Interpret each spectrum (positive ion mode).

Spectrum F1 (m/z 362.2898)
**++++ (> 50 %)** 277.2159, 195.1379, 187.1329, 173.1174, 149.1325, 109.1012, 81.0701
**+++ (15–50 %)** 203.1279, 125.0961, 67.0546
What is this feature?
Ion C19H40NO5+, likely [M+NH4]+ of C19H36O5; structure open. Class: Fatty Acyls. RT = 4.5 min.
Peaks:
  277.2159: C18H29O2+ (loss of CH11NO3)
  203.1279: C10H19O4+ (loss of C9H21NO)
  195.1379: C12H19O2+ (loss of C7H21NO3)
  187.1329: C10H19O3+ (loss of C9H21NO2)
  173.1174: C9H17O3+ (loss of C10H23NO2)
  149.1325: C11H17+
  125.0961: C8H13O+
  109.1012: C8H13+
  81.0701: C6H9+
  67.0546: C5H7+

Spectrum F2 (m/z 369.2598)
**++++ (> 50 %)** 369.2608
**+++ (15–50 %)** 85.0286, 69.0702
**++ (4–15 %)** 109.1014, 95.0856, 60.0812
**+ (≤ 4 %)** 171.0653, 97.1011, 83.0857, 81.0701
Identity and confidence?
Ion formula probably C19H38NaO5+. RT = 4.4 min.
Peaks:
  369.2608: C19H38NaO5+ (precursor)
  109.1014: C8H13+
  97.1011: C7H13+
  95.0856: C7H11+
  85.0286: C4H5O2+
  83.0857: C6H11+
  81.0701: C6H9+
  69.0702: C5H9+

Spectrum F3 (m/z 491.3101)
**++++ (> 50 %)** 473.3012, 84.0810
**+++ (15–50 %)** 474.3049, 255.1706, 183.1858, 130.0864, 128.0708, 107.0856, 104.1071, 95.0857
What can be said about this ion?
Ion formula probably C27H43N2O6+. This scan alone may not settle the call. RT = 4.0 min.
Peaks:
  473.3012: C27H41N2O5+ (loss of H2O)
  255.1706: C13H23N2O3+
  183.1858: C11H23N2+
  130.0864: C6H12NO2+
  128.0708: C6H10NO2+
  107.0856: C8H11+
  104.1071: C5H14NO+
  95.0857: C7H11+
  84.0810: C5H10N+

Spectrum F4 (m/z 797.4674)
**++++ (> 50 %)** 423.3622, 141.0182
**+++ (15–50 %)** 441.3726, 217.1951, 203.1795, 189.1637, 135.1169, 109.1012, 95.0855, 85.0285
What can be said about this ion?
[M+H]+ of C42H68O14; a weak lead is Soyasaponin III, CC1(C)CC(O)C2(C)CCC3(C)C(=CCC4C5(C)CCC(OC6OC(C(=O)O)C(O)C(O)C6OC6OC(CO)C(O)C(O)C6O)C(C)(CO)C5CCC43C)C2C1 or something close to it. RT = 4.4 min.
Candidates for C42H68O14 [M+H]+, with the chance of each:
  Soyasaponin III, CC1(C)CC(O)C2(C)CCC3(C)C(=CCC4C5(C)CCC(OC6OC(C(=O)O)C(O)C(O)C6OC6OC(CO)C(O)C(O)C6O)C(C)(CO)C5CCC43C)C2C1: 29%
  none of these: 71%
Peaks:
  441.3726: C30H49O2+
  423.3622: C30H47O+
  217.1951: C16H25+
  203.1795: C15H23+
  189.1637: C14H21+
  141.0182: C6H5O4+
  135.1169: C10H15+
  109.1012: C8H13+
  95.0855: C7H11+
  85.0285: C4H5O2+

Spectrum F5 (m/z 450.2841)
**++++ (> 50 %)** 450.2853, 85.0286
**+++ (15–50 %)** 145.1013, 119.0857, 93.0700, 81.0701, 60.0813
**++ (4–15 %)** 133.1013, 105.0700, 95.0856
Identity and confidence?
A weak lead: CAR 18:5;O2, C25H39NO6, [M+H]+. RT = 4.0 min.
Peaks:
  450.2853: C25H40NO6+ (precursor)
  145.1013: C11H13+
  133.1013: C10H13+
  119.0857: C9H11+
  105.0700: C8H9+
  95.0856: C7H11+
  93.0700: C7H9+
  85.0286: C4H5O2+
  81.0701: C6H9+
  60.0813: C3H10N+

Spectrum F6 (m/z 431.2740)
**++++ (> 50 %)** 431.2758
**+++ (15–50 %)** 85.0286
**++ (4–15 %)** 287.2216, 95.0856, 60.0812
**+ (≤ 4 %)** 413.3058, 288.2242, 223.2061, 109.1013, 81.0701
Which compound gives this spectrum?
Fragments with one fitting formula: 109.1013 C8H13+, 95.0856 C7H11+, 85.0286 C4H5O2+, 81.0701 C6H9+, 60.0812 C3H10N+. Commonly read as 85.0286 (the acylcarnitine marker), though other structures fit. Candidate ion formulas, none certain: C21H39N2O7+ (score 0.14, explains 88%). RT = 4.3 min

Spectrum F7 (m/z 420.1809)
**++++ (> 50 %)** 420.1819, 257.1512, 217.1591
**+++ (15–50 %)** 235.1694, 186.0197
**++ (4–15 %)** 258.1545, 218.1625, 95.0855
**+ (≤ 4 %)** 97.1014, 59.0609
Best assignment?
Ion C20H31NNaO5S+, likely [M+Na]+ of C20H31NO5S; structure open. This scan alone may not settle the call. RT = 4.3 min.
Peaks:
  420.1819: C20H31NNaO5S+ (precursor)
  257.1512: C15H22NaO2+ (loss of C5H9NO3S)
  235.1694: C15H23O2+ (loss of C5H8NNaO3S)
  217.1591: C15H21O+
  97.1014: C7H13+
  95.0855: C7H11+

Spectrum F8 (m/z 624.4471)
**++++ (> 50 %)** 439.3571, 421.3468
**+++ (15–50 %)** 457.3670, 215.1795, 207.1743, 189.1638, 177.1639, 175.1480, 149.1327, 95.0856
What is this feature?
Ion C35H62NO8+, likely [M+NH4]+ of C35H58O8; structure open. Class: Prenol lipids. RT = 4.5 min.
Candidates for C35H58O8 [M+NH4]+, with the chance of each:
  CC1(C)CC2C3=CCC4C5(C)CCC(O)C(C)(CO)C5CCC4(C)C3(C)CCC2(C)C(OC2OCC(O)C(O)C2O)C1O: 13%
  CC1(C)CC2C3=CCC4C5(C)CCC(O)C(C)(CO)C5CCC4(C)C3(C)CCC2(C)C(O)C1OC1OCC(O)C(O)C1O: 5%
  none of these: 82%
Peaks:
  457.3670: C30H49O3+ (loss of C5H13NO5)
  215.1795: C16H23+
  207.1743: C14H23O+
  189.1638: C14H21+
  177.1639: C13H21+
  175.1480: C13H19+
  149.1327: C11H17+
  95.0856: C7H11+

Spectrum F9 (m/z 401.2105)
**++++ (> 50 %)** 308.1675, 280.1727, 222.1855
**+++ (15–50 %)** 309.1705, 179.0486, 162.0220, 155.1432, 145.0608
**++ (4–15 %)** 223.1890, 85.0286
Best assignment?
Ion C19H33N2O5S+, likely [M+H]+ of C19H32N2O5S; structure open. Class: Carboxylic acids and derivatives. RT = 4.1 min.
Peaks:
  308.1675: C17H26NO2S+ (loss of C2H7NO3)
  280.1727: C16H26NOS+ (loss of C3H7NO4)
  222.1855: C14H24NO+ (loss of C5H9NO4S)
  162.0220: C5H8NO3S+
  155.1432: C10H19O+
  145.0608: C5H9N2O3+
  85.0286: C4H5O2+

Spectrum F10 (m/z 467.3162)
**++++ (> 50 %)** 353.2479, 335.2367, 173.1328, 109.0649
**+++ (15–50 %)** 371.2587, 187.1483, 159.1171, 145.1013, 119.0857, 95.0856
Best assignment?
Ion formula probably C30H43O4+. This scan alone may not settle the call. RT = 4.0 min.
Peaks:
  371.2587: C24H35O3+ (loss of C6H8O)
  353.2479: C24H33O2+ (loss of C6H10O2)
  335.2367: C24H31O+ (loss of C6H12O3)
  187.1483: C14H19+
  173.1328: C13H17+
  159.1171: C12H15+
  145.1013: C11H13+
  119.0857: C9H11+
  109.0649: C7H9O+
  95.0856: C7H11+

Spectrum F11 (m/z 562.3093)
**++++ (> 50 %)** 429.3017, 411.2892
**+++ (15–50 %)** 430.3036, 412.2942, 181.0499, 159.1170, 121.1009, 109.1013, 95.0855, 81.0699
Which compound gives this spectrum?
Fragments with one fitting formula: 159.1170 C12H15+, 121.1009 C9H13+, 109.1013 C8H13+, 95.0855 C7H11+, 81.0699 C6H9+. RT = 4.1 min

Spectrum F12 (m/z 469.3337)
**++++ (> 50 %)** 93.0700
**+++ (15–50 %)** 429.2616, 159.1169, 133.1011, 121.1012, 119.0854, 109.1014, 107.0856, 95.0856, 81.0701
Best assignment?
Ion C30H45O4+, likely [M+H]+ of C30H44O4; structure open. Class: Prenol lipids. RT = 4.2 min.
Candidates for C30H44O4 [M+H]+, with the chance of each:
  CC1(C(=O)O)CCC2(C)CCC3(C)C(=C2C1)CC(=O)C1C2(C)CCC(=O)C(C)(C)C2CCC13C: 8%
  CC1(C)CCC23CCC4(C)C(CCC5C6(C)CC(=O)C(=O)C(C)(C)C6CCC54C)C2C1OC3=O: 3%
  none of these: 89%
Peaks:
  159.1169: C12H15+
  133.1011: C10H13+
  121.1012: C9H13+
  119.0854: C9H11+
  109.1014: C8H13+
  107.0856: C8H11+
  95.0856: C7H11+
  93.0700: C7H9+
  81.0701: C6H9+

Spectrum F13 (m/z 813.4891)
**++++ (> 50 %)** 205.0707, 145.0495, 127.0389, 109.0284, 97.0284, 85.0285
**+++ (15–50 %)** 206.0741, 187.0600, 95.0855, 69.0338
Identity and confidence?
Ion C43H71O14+, likely [M+H]+ of C43H70O14; structure open. The selected precursor is its M+2 isotope peak. RT = 4.4 min

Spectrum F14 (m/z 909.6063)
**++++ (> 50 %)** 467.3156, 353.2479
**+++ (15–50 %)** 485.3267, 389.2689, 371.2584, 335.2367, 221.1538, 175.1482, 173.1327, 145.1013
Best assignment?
Fragments with one fitting formula: 173.1327 C13H17+, 145.1013 C11H13+. RT = 4.0 min

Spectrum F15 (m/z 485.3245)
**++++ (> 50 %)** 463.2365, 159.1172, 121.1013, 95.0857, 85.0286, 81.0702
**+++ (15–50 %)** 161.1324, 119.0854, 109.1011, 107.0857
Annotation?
Fragments with one fitting formula: 161.1324 C12H17+, 159.1172 C12H15+, 121.1013 C9H13+, 119.0854 C9H11+, 109.1011 C8H13+, 107.0857 C8H11+, 95.0857 C7H11+, 85.0286 C4H5O2+, 81.0702 C6H9+. RT = 4.3 min

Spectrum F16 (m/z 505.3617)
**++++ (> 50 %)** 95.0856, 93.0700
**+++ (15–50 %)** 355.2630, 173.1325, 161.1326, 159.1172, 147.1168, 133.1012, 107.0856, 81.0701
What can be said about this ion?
Fragments with one fitting formula: 173.1325 C13H17+, 161.1326 C12H17+, 159.1172 C12H15+, 147.1168 C11H15+, 133.1012 C10H13+, 107.0856 C8H11+, 95.0856 C7H11+, 93.0700 C7H9+, 81.0701 C6H9+. Candidate ion formulas, none certain: C29H49N2O5+ (score 0.17, explains 96%). RT = 4.2 min

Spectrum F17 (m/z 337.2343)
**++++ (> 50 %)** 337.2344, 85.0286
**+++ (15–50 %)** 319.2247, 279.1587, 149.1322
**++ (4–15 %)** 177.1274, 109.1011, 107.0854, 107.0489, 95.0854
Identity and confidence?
Ion C18H34NaO4+, likely [M+Na]+ of C18H34O4; structure open. This scan alone may not settle the call. RT = 4.2 min.
Peaks:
  337.2344: C18H34NaO4+ (precursor)
  319.2247: C18H32NaO3+ (loss of H2O)
  177.1274: C12H17O+ (loss of C6H17NaO3)
  149.1322: C11H17+ (loss of C7H17NaO4)
  109.1011: C8H13+
  107.0854: C8H11+
  107.0489: C7H7O+
  95.0854: C7H11+
  85.0286: C4H5O2+

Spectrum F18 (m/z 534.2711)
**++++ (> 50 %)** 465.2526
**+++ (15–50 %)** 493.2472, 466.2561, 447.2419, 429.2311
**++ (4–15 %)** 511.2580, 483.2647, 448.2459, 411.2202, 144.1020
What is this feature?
Fragments with one fitting formula: 144.1020 C7H14NO2+. RT = 4.1 min

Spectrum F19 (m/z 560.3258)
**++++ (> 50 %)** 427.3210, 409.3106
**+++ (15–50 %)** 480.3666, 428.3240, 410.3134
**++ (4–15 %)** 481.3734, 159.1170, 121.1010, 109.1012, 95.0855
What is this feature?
Ion formula probably C28H50NO8S+. RT = 4.5 min

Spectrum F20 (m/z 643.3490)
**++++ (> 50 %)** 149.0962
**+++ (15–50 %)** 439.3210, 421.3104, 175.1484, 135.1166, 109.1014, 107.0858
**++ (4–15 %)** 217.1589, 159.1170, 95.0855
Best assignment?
Fragments with one fitting formula: 159.1170 C12H15+, 149.0962 C10H13O+, 135.1166 C10H15+, 109.1014 C8H13+, 107.0858 C8H11+, 95.0855 C7H11+. Candidate ion formulas, none certain: C36H51O10+ (score 0.37, explains 96%). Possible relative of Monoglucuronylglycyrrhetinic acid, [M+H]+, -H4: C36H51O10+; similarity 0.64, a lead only. RT = 4.2 min

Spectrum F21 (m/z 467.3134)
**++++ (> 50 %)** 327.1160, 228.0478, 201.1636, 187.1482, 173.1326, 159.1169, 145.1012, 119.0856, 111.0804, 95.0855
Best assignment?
Ion formula probably C30H43O4+. This ion alone may not settle the call. RT = 4.5 min.
Peaks:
  201.1636: C15H21+
  187.1482: C14H19+
  173.1326: C13H17+
  159.1169: C12H15+
  145.1012: C11H13+
  119.0856: C9H11+
  111.0804: C7H11O+
  95.0855: C7H11+

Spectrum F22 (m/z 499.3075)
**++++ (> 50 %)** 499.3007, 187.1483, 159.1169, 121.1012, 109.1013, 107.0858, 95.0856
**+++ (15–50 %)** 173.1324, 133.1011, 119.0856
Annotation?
Fragments with one fitting formula: 173.1324 C13H17+, 159.1169 C12H15+, 133.1011 C10H13+, 121.1012 C9H13+, 119.0856 C9H11+, 109.1013 C8H13+, 107.0858 C8H11+, 95.0856 C7H11+. Candidate ion formulas, none certain: C31H39N4O2+ (score 0.22, explains 92%); C30H44ClN2O2+ (score 0.08, explains 92%). RT = 4.4 min

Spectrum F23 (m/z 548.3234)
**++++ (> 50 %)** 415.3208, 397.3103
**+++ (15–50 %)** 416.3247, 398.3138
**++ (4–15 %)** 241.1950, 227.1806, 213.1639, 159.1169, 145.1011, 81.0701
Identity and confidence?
Ion C27H50NO8S+, likely [M+NH4]+ of C27H46O8S; structure open. RT = 4.4 min

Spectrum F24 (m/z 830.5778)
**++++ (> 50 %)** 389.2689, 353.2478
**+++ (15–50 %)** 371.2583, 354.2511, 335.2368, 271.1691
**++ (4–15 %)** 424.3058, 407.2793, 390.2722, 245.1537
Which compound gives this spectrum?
[2M+NH4]+ of C24H38O5; probably 3-Dehydrocholic acid, CC(CCC(=O)O)C1CCC2C3C(O)CC4CC(=O)CCC4(C)C3CC(O)C12C or a near isomer. Class: Steroids and steroid derivatives. This ion alone may not settle the call. RT = 4.0 min.
Peaks:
  424.3058: C24H42NO5+
  407.2793: C24H39O5+
  389.2689: C24H37O4+
  371.2583: C24H35O3+
  353.2478: C24H33O2+
  335.2368: C24H31O+
  271.1691: C18H23O2+
  245.1537: C16H21O2+

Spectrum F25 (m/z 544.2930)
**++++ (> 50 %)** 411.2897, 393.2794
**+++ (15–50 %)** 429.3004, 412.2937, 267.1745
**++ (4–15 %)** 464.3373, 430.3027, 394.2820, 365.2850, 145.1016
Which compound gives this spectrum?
Ion C27H46NO8S+, likely [M+NH4]+ of C27H42O8S; structure open. RT = 4.2 min

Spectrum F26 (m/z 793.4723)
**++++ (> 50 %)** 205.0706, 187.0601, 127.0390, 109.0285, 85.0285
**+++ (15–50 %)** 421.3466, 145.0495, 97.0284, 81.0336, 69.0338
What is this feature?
Ion C43H69O13+, likely [M+H]+ of C43H68O13; structure open. Class: Prenol lipids. RT = 4.4 min.
Peaks:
  421.3466: C30H45O+
  205.0706: C8H13O6+
  187.0601: C8H11O5+
  145.0495: C6H9O4+
  127.0390: C6H7O3+
  109.0285: C6H5O2+
  97.0284: C5H5O2+
  85.0285: C4H5O2+
  81.0336: C5H5O+
  69.0338: C4H5O+

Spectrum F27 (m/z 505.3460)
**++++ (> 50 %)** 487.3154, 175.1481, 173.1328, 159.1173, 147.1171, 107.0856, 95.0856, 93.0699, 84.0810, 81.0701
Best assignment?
Fragments with one fitting formula: 173.1328 C13H17+, 159.1173 C12H15+, 147.1171 C11H15+, 107.0856 C8H11+, 95.0856 C7H11+, 93.0699 C7H9+, 84.0810 C5H10N+, 81.0701 C6H9+. Commonly read as 84.0810 (lysine or pipecolate immonium), though other structures fit. Candidate ion formulas, none certain: C29H49N2O3S+ (score 0.32, explains 95%). RT = 4.3 min

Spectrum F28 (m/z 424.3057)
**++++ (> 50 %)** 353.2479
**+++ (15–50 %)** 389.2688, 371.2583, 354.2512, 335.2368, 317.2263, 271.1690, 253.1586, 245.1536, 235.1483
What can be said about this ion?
[M+NH4]+ of C24H38O5; best candidate, uncertain: 7-Ketodeoxycholic acid, CC(CCC(=O)O)C1CCC2C3C(=O)CC4CC(O)CCC4(C)C3CC(O)C12C. Class: Steroids and steroid derivatives. RT = 4.0 min.
Candidates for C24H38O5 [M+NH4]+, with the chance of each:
  7-Ketodeoxycholic acid, CC(CCC(=O)O)C1CCC2C3C(=O)CC4CC(O)CCC4(C)C3CC(O)C12C: 67%
  none of these: 33%
Peaks:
  389.2688: C24H37O4+ (loss of H2O + NH3)
  371.2583: C24H35O3+ (loss of 2 H2O + NH3)
  353.2479: C24H33O2+ (loss of H9NO3)
  335.2368: C24H31O+ (loss of H11NO4)

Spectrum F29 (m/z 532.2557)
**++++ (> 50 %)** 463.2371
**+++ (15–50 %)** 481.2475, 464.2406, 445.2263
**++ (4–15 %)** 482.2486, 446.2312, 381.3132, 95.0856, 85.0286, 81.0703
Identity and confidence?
Fragments with one fitting formula: 95.0856 C7H11+, 85.0286 C4H5O2+. Candidate ion formulas, none certain: C28H38NO9+ (score 0.23, explains 82%). RT = 4.3 min

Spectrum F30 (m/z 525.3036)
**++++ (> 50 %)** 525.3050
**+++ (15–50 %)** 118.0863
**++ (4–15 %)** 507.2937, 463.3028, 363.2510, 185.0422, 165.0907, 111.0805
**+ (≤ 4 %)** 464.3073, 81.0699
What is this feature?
Ion formula probably C26H46NaO9+. This scan alone may not settle the call. RT = 4.0 min.
Peaks:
  525.3050: C26H46NaO9+ (precursor)
  507.2937: C26H44NaO8+ (loss of H2O)
  463.3028: C25H44NaO6+ (loss of CH2O3)
  363.2510: C20H36NaO4+ (loss of C6H10O5)
  185.0422: C6H10NaO5+
  165.0907: C10H13O2+
  111.0805: C7H11O+
  81.0699: C6H9+

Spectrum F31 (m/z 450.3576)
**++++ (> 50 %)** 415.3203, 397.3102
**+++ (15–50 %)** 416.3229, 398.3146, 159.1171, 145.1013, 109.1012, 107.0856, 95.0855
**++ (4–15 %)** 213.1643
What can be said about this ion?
Ion C27H48NO4+, likely [M+NH4]+ of C27H44O4; structure open. Class: Steroids and steroid derivatives. RT = 4.5 min.
Candidates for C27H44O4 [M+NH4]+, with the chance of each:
  3beta,7alpha-Dihydroxy-5-cholestenoate, CC(CCCC(C)C1CCC2C3C(O)C=C4CC(O)CCC4(C)C3CCC12C)C(=O)O: 17%
  CC(CCCC(C)C1CCC2C3=CCC4CC(O)CCC4(C)C3CC(O)C21C)C(=O)O (in silico): 3%
  none of these: 80%
Peaks:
  415.3203: C27H43O3+ (loss of H2O + NH3)
  397.3102: C27H41O2+ (loss of 2 H2O + NH3)
  213.1643: C16H21+
  159.1171: C12H15+
  145.1013: C11H13+
  109.1012: C8H13+
  107.0856: C8H11+
  95.0855: C7H11+

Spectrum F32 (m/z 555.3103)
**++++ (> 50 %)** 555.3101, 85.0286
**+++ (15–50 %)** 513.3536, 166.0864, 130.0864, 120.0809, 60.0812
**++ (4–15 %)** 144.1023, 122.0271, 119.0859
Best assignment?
Fragments with one fitting formula: 144.1023 C7H14NO2+, 130.0864 C6H12NO2+, 120.0809 C8H10N+, 119.0859 C9H11+, 85.0286 C4H5O2+, 60.0812 C3H10N+. Commonly read as 120.0809 (phenylalanine immonium), 85.0286 (the acylcarnitine marker), though other structures fit. Candidate ion formulas, none certain: C28H47N2O7S+ (score 0.16, explains 90%). RT = 4.3 min

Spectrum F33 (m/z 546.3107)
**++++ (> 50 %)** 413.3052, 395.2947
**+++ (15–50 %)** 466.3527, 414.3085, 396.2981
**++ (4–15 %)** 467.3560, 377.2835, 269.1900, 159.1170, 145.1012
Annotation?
Ion formula probably C27H48NO8S+. This scan alone may not settle the call. RT = 4.3 min

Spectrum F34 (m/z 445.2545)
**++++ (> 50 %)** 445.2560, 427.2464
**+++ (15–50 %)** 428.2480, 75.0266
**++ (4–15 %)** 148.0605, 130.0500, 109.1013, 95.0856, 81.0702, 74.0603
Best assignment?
Ion formula probably C24H38NaO6+. This scan alone may not settle the call. RT = 4.2 min.
Peaks:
  445.2560: C24H38NaO6+ (precursor)
  427.2464: C24H36NaO5+ (loss of H2O)
  109.1013: C8H13+
  95.0856: C7H11+
  81.0702: C6H9+

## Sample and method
Species: Mus musculus
MS platform: Q Exactive
Preparation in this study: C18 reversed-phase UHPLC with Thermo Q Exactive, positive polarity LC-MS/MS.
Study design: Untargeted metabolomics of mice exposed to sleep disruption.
Treatment: sleep disruption (group not specified)
Method: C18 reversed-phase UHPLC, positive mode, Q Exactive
Strain: C57BL/6N
Title: ONR MouseStudy
MassIVE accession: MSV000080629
